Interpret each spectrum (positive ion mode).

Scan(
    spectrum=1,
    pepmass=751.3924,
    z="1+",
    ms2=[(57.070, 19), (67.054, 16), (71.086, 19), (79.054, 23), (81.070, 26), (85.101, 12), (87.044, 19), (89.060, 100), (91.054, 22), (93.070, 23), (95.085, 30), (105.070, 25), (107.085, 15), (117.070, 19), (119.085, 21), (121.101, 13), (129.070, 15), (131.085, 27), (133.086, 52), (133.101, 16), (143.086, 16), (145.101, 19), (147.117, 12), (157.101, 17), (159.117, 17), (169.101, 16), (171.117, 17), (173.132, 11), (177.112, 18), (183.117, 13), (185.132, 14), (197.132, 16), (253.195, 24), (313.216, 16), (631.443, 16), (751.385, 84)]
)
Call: Small ions: 173.132 C13H17+, 171.117 C13H15+, 169.101 C13H13+, 159.117 C12H15+, 157.101 C12H13+, 147.117 C11H15+, 145.101 C11H13+, 143.086 C11H11+, 131.085 C10H11+, 129.070 C10H9+, 119.085 C9H11+, 117.070 C9H9+, 107.085 C8H11+, 105.070 C8H9+, 95.085 C7H11+, 93.070 C7H9+, 91.054 C7H7+, 89.060 C4H9O2+, 87.044 C4H7O2+, 85.101 C6H13+, 81.070 C6H9+, 79.054 C6H7+, 71.086 C5H11+, 67.054 C5H7+, 57.070 C4H9+. Tentative formulas, best first: C39H59O14+ (100% of fragment height); C36H63O14S+ (100% of fragment height). RT 6.0 min.

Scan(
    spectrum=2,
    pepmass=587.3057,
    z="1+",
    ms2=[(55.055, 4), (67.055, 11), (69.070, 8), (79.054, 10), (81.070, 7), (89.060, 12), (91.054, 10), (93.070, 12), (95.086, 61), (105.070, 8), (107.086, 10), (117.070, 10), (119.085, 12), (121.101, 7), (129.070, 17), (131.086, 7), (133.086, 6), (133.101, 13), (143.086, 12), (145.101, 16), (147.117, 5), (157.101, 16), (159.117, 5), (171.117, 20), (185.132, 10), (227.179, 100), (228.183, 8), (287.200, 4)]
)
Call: Best ion formula, uncertain: C29H47O12+. RT 6.1 min.
Annotated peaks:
  55.055 = C4H7+
  67.055 = C5H7+
  69.070 = C5H9+
  79.054 = C6H7+
  81.070 = C6H9+
  89.060 = C4H9O2+
  91.054 = C7H7+
  93.070 = C7H9+
  95.086 = C7H11+
  105.070 = C8H9+
  107.086 = C8H11+
  117.070 = C9H9+
  119.085 = C9H11+
  129.070 = C10H9+
  131.086 = C10H11+
  143.086 = C11H11+
  145.101 = C11H13+
  147.117 = C11H15+
  157.101 = C12H13+
  159.117 = C12H15+
  171.117 = C13H15+
  185.132 = C14H17+
  227.179 = C17H23+
  287.200 = C19H27O2+

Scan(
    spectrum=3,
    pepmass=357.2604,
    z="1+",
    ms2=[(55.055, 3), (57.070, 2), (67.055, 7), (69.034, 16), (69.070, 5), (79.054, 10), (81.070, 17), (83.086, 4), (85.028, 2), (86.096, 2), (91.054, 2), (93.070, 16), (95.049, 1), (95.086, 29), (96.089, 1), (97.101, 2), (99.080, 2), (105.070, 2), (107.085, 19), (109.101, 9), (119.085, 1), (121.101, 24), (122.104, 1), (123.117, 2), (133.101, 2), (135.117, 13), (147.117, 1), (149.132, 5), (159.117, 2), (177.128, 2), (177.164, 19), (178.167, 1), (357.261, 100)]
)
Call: Tentatively 2-[2-[2-(2-decoxyethoxy)ethoxy]ethoxy]ethanol, CCCCCCCCCCOCCOCCOCCOCCO or a related isomer (C18H38O5, [M+Na]+). This ion alone may not settle the call. RT 6.1 min.
Annotated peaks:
  55.055 = C4H7+
  57.070 = C4H9+
  67.055 = C5H7+
  69.034 = C4H5O+
  69.070 = C5H9+
  79.054 = C6H7+
  81.070 = C6H9+
  83.086 = C6H11+
  85.028 = C4H5O2+
  91.054 = C7H7+
  93.070 = C7H9+
  95.049 = C6H7O+
  95.086 = C7H11+
  97.101 = C7H13+
  99.080 = C6H11O+
  105.070 = C8H9+
  107.085 = C8H11+
  109.101 = C8H13+
  119.085 = C9H11+
  123.117 = C9H15+
  135.117 = C10H15+
  147.117 = C11H15+
  149.132 = C11H17+
  159.117 = C12H15+ (C6H23NaO5 lost)
  177.128 = C12H17O+ (C6H21NaO4 lost)
  177.164 = C13H21+ (C5H17NaO5 lost)
  357.261 = C18H38NaO5+ (precursor)

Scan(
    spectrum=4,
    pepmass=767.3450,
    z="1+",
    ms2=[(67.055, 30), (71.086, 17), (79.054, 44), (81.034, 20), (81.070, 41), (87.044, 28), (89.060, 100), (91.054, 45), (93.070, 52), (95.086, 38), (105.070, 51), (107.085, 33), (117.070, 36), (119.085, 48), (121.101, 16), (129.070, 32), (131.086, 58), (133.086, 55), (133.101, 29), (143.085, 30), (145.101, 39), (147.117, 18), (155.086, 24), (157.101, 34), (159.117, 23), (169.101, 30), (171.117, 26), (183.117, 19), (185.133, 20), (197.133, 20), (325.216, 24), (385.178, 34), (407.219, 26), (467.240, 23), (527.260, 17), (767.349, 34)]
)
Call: Best ion formula, uncertain: C36H56NaO16+. This ion alone may not settle the call. RT 6.1 min.
Annotated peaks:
  67.055 = C5H7+
  71.086 = C5H11+
  79.054 = C6H7+
  81.034 = C5H5O+
  81.070 = C6H9+
  87.044 = C4H7O2+
  89.060 = C4H9O2+
  91.054 = C7H7+
  93.070 = C7H9+
  95.086 = C7H11+
  105.070 = C8H9+
  107.085 = C8H11+
  117.070 = C9H9+
  119.085 = C9H11+
  129.070 = C10H9+
  131.086 = C10H11+
  143.085 = C11H11+
  145.101 = C11H13+
  147.117 = C11H15+
  155.086 = C12H11+
  157.101 = C12H13+
  159.117 = C12H15+
  169.101 = C13H13+
  171.117 = C13H15+
  183.117 = C14H15+
  185.133 = C14H17+
  197.133 = C15H17+
  325.216 = C22H29O2+
  407.219 = C24H32NaO4+
  467.240 = C26H36NaO6+
  527.260 = C28H40NaO8+
  767.349 = C36H56NaO16+ (precursor)

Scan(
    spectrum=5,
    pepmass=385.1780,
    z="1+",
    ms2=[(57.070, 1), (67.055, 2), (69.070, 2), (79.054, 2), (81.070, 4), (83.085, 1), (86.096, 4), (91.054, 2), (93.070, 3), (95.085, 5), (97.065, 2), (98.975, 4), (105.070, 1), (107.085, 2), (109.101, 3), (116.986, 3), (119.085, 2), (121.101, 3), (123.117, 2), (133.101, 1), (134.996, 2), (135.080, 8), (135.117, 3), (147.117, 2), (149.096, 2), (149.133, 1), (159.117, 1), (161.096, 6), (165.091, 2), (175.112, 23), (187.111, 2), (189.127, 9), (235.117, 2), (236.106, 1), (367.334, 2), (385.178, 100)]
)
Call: Small ions: 159.117 C12H15+, 149.133 C11H17+, 149.096 C10H13O+, 147.117 C11H15+, 135.117 C10H15+, 135.080 C9H11O+, 123.117 C9H15+, 119.085 C9H11+, 109.101 C8H13+, 107.085 C8H11+, 105.070 C8H9+, 97.065 C6H9O+, 95.085 C7H11+, 93.070 C7H9+, 91.054 C7H7+, 86.096 C5H12N+, 83.085 C6H11+, 81.070 C6H9+, 79.054 C6H7+, 69.070 C5H9+, 67.055 C5H7+, 57.070 C4H9+. Tentative formulas, best first: C18H29N2O5S+ (92% of fragment height). RT 6.1 min.

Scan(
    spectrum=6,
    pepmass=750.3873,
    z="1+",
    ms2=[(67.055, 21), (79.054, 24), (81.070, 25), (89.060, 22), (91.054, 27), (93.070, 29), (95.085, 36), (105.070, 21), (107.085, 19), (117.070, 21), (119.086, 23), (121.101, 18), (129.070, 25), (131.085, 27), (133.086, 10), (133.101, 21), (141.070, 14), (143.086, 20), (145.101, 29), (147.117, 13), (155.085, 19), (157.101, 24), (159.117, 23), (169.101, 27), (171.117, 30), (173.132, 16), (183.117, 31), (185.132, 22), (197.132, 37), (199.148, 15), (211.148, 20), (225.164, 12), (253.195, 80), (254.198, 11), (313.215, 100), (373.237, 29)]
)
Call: Small ions: 173.132 C13H17+, 171.117 C13H15+, 169.101 C13H13+, 159.117 C12H15+, 157.101 C12H13+, 155.085 C12H11+, 147.117 C11H15+, 145.101 C11H13+, 143.086 C11H11+, 141.070 C11H9+, 131.085 C10H11+, 129.070 C10H9+, 119.086 C9H11+, 117.070 C9H9+, 107.085 C8H11+, 105.070 C8H9+, 95.085 C7H11+, 93.070 C7H9+, 91.054 C7H7+, 89.060 C4H9O2+, 81.070 C6H9+, 79.054 C6H7+, 67.055 C5H7+. Tentative formulas, best first: C35H60NO16+ (100% of fragment height). RT 6.1 min.

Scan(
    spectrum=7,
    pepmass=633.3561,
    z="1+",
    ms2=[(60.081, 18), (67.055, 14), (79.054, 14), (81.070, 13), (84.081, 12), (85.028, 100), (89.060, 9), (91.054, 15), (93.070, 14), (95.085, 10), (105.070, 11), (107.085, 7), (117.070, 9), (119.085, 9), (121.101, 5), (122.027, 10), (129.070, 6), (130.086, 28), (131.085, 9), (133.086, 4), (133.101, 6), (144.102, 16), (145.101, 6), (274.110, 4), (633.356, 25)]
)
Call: Small ions: 145.101 C11H13+, 144.102 C7H14NO2+, 131.085 C10H11+, 130.086 C6H12NO2+, 129.070 C10H9+, 119.085 C9H11+, 117.070 C9H9+, 107.085 C8H11+, 105.070 C8H9+, 95.085 C7H11+, 93.070 C7H9+, 91.054 C7H7+, 89.060 C4H9O2+, 85.028 C4H5O2+, 84.081 C5H10N+, 81.070 C6H9+, 79.054 C6H7+, 67.055 C5H7+, 60.081 C3H10N+. Tentative formulas, best first: C34H53N2O7S+ (100% of fragment height). RT 6.0 min.

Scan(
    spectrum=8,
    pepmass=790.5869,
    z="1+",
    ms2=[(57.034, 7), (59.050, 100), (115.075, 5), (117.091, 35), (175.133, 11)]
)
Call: [M+NH4]+ of C39H80O14, probably CC(O)COC(C)COC(C)COC(C)COC(C)COC(C)COC(C)COC(C)COC(C)COC(C)COC(C)COC(C)COC(C)CO. Class: Organooxygen compounds. RT 6.0 min.
Annotated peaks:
  57.034 = C3H5O+
  59.050 = C3H7O+
  115.075 = C6H11O2+
  117.091 = C6H13O2+
  175.133 = C9H19O3+
Structure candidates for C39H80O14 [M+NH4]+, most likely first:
  CC(O)COC(C)COC(C)COC(C)COC(C)COC(C)COC(C)COC(C)COC(C)COC(C)COC(C)COC(C)COC(C)CO (77%)
  not listed (23%)

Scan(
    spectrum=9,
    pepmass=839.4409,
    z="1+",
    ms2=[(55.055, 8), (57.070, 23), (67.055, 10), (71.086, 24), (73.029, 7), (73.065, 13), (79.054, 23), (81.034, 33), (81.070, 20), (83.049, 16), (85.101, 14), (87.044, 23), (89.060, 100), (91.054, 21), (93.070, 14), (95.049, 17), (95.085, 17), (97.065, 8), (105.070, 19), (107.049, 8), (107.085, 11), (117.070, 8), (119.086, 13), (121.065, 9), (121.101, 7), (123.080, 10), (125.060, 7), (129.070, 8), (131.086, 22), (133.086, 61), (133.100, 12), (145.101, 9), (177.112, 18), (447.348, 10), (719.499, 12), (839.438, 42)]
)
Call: Small ions: 145.101 C11H13+, 131.086 C10H11+, 129.070 C10H9+, 125.060 C7H9O2+, 121.065 C8H9O+, 119.086 C9H11+, 117.070 C9H9+, 107.085 C8H11+, 107.049 C7H7O+, 105.070 C8H9+, 97.065 C6H9O+, 95.085 C7H11+, 95.049 C6H7O+, 93.070 C7H9+, 91.054 C7H7+, 89.060 C4H9O2+, 87.044 C4H7O2+, 85.101 C6H13+, 83.049 C5H7O+, 81.070 C6H9+, 81.034 C5H5O+, 79.054 C6H7+, 73.065 C4H9O+, 73.029 C3H5O2+, 71.086 C5H11+, 67.055 C5H7+, 57.070 C4H9+, 55.055 C4H7+. RT 6.0 min.

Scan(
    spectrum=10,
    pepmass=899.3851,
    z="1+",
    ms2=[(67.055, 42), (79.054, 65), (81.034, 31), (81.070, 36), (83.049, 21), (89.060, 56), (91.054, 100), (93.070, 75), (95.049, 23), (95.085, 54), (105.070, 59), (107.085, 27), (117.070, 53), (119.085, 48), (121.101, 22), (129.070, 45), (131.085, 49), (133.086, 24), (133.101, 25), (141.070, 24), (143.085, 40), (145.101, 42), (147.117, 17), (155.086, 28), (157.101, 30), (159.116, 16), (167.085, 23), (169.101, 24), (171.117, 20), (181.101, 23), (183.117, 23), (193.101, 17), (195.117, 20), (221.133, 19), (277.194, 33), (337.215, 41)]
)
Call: Small ions: 171.117 C13H15+, 169.101 C13H13+, 159.116 C12H15+, 157.101 C12H13+, 155.086 C12H11+, 147.117 C11H15+, 145.101 C11H13+, 143.085 C11H11+, 141.070 C11H9+, 131.085 C10H11+, 129.070 C10H9+, 119.085 C9H11+, 117.070 C9H9+, 107.085 C8H11+, 105.070 C8H9+, 95.085 C7H11+, 95.049 C6H7O+, 93.070 C7H9+, 91.054 C7H7+, 89.060 C4H9O2+, 83.049 C5H7O+, 81.070 C6H9+, 81.034 C5H5O+, 79.054 C6H7+, 67.055 C5H7+. RT 6.0 min.

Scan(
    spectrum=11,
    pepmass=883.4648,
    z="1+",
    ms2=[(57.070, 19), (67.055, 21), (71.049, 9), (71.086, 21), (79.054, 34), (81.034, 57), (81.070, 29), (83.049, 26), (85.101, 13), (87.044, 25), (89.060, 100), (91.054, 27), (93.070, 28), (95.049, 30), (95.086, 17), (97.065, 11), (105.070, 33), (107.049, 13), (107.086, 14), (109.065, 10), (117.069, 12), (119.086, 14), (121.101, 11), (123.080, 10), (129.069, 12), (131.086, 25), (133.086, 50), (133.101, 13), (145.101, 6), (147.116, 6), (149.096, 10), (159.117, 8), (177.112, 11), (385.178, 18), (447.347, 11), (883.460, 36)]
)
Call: Small ions: 159.117 C12H15+, 149.096 C10H13O+, 147.116 C11H15+, 145.101 C11H13+, 131.086 C10H11+, 129.069 C10H9+, 119.086 C9H11+, 117.069 C9H9+, 107.086 C8H11+, 107.049 C7H7O+, 105.070 C8H9+, 97.065 C6H9O+, 95.086 C7H11+, 95.049 C6H7O+, 93.070 C7H9+, 91.054 C7H7+, 89.060 C4H9O2+, 87.044 C4H7O2+, 85.101 C6H13+, 83.049 C5H7O+, 81.070 C6H9+, 81.034 C5H5O+, 79.054 C6H7+, 71.086 C5H11+, 71.049 C4H7O+, 67.055 C5H7+, 57.070 C4H9+. RT 6.0 min.

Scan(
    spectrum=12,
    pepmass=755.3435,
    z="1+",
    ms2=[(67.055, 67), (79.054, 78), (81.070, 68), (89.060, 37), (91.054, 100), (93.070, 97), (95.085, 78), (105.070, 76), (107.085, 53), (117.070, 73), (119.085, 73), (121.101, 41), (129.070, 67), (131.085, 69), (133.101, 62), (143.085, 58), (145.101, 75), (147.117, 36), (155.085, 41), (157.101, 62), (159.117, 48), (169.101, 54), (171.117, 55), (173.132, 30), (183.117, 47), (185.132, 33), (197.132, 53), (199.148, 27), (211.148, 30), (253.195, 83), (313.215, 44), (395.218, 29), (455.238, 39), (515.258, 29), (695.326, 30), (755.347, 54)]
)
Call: Small ions: 173.132 C13H17+, 171.117 C13H15+, 169.101 C13H13+, 159.117 C12H15+, 157.101 C12H13+, 155.085 C12H11+, 147.117 C11H15+, 145.101 C11H13+, 143.085 C11H11+, 131.085 C10H11+, 129.070 C10H9+, 119.085 C9H11+, 117.070 C9H9+, 107.085 C8H11+, 105.070 C8H9+, 95.085 C7H11+, 93.070 C7H9+, 91.054 C7H7+, 89.060 C4H9O2+, 81.070 C6H9+, 79.054 C6H7+, 67.055 C5H7+. Tentative formulas, best first: C32H55N2O18+ (100% of fragment height); C44H51O11+ (100% of fragment height). RT 6.1 min.

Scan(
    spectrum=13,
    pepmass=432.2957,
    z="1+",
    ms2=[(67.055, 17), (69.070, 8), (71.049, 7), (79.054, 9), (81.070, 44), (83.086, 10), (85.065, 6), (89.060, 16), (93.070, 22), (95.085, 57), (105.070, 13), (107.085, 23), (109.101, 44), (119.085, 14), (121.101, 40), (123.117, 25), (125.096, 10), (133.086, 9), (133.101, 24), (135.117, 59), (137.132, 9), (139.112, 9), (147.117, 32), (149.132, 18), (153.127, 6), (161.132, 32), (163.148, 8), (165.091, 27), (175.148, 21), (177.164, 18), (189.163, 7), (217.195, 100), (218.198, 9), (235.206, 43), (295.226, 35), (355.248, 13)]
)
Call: C22H42NO7+; most likely C22H38O7 as [M+NH4]+. No structure assigned. RT 6.1 min.
Annotated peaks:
  67.055 = C5H7+
  69.070 = C5H9+
  71.049 = C4H7O+
  79.054 = C6H7+
  81.070 = C6H9+
  83.086 = C6H11+
  85.065 = C5H9O+
  89.060 = C4H9O2+
  93.070 = C7H9+
  95.085 = C7H11+
  105.070 = C8H9+
  107.085 = C8H11+
  109.101 = C8H13+
  119.085 = C9H11+
  123.117 = C9H15+
  125.096 = C8H13O+
  135.117 = C10H15+
  137.132 = C10H17+
  139.112 = C9H15O+
  147.117 = C11H15+
  149.132 = C11H17+
  153.127 = C10H17O+
  161.132 = C12H17+
  163.148 = C12H19+
  165.091 = C10H13O2+
  175.148 = C13H19+
  177.164 = C13H21+
  189.163 = C14H21+
  217.195 = C16H25+
  235.206 = C16H27O+ (C6H15NO6 lost)
  295.226 = C18H31O3+ (C4H11NO4 lost)
  355.248 = C20H35O5+ (C2H7NO2 lost)

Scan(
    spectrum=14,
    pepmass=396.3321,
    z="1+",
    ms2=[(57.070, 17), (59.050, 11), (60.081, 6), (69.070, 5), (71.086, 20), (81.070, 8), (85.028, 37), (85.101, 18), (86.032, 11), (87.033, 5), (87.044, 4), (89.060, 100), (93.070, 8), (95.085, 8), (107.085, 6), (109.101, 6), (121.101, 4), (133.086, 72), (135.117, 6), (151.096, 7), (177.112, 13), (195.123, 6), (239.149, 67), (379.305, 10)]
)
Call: Tentatively 2-[2-[2-[2-(2-decoxyethoxy)ethoxy]ethoxy]ethoxy]ethanol, CCCCCCCCCCOCCOCCOCCOCCOCCO or a related isomer (C20H42O6, [M+NH4]+). Class: Organooxygen compounds. RT 6.1 min.
Annotated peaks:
  57.070 = C4H9+
  59.050 = C3H7O+
  69.070 = C5H9+
  71.086 = C5H11+
  81.070 = C6H9+
  85.028 = C4H5O2+
  85.101 = C6H13+
  87.044 = C4H7O2+
  89.060 = C4H9O2+
  93.070 = C7H9+
  95.085 = C7H11+
  107.085 = C8H11+
  109.101 = C8H13+
  135.117 = C10H15+
  151.096 = C6H15O4+
  177.112 = C8H17O4+
  195.123 = C8H19O5+
  239.149 = C10H23O6+ (C10H23N lost)
  379.305 = C20H43O6+ (NH3 lost)
Structure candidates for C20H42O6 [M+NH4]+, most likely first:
  2-[2-[2-[2-(2-decoxyethoxy)ethoxy]ethoxy]ethoxy]ethanol, CCCCCCCCCCOCCOCCOCCOCCOCCO (53%)
  CCCCC(C)CCCCOCCOCCOCCOCCOCCO (6%)
  CCCCCC(CCC)COCCOCCOCCOCCOCCO (4%)
  not listed (37%)

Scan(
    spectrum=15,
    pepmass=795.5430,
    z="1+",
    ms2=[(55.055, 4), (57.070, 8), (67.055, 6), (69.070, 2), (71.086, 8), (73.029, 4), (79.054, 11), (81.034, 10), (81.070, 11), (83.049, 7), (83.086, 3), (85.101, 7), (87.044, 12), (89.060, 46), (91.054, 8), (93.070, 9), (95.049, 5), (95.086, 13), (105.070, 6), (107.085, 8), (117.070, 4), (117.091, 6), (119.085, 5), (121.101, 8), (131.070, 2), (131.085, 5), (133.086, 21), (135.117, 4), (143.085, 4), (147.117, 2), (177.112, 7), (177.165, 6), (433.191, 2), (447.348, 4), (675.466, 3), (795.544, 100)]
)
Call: [M+Na]+ of C39H80O14, probably CC(O)COC(C)COC(C)COC(C)COC(C)COC(C)COC(C)COC(C)COC(C)COC(C)COC(C)COC(C)COC(C)CO. Class: Organooxygen compounds. This ion alone may not settle the call. RT 6.1 min.
Annotated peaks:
  55.055 = C4H7+
  57.070 = C4H9+
  67.055 = C5H7+
  69.070 = C5H9+
  71.086 = C5H11+
  73.029 = C3H5O2+
  79.054 = C6H7+
  81.034 = C5H5O+
  81.070 = C6H9+
  83.049 = C5H7O+
  83.086 = C6H11+
  85.101 = C6H13+
  87.044 = C4H7O2+
  89.060 = C4H9O2+ (*COC(C)CO)
  91.054 = C7H7+
  93.070 = C7H9+
  95.049 = C6H7O+
  95.086 = C7H11+
  105.070 = C8H9+
  107.085 = C8H11+
  117.070 = C9H9+
  117.091 = C6H13O2+
  119.085 = C9H11+
  131.070 = C6H11O3+
  131.085 = C10H11+
  135.117 = C10H15+
  143.085 = C11H11+
  147.117 = C11H15+
  177.112 = C8H17O4+
  795.544 = C39H80NaO14+ (precursor)

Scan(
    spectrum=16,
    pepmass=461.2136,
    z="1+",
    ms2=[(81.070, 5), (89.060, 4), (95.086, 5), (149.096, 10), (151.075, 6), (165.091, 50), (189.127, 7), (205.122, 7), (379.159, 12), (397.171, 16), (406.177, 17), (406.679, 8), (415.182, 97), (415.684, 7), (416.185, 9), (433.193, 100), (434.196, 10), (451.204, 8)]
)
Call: Small ions: 149.096 C10H13O+, 95.086 C7H11+. RT 6.1 min.

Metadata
Species: Homo sapiens
Acquired on: Q Exactive
Study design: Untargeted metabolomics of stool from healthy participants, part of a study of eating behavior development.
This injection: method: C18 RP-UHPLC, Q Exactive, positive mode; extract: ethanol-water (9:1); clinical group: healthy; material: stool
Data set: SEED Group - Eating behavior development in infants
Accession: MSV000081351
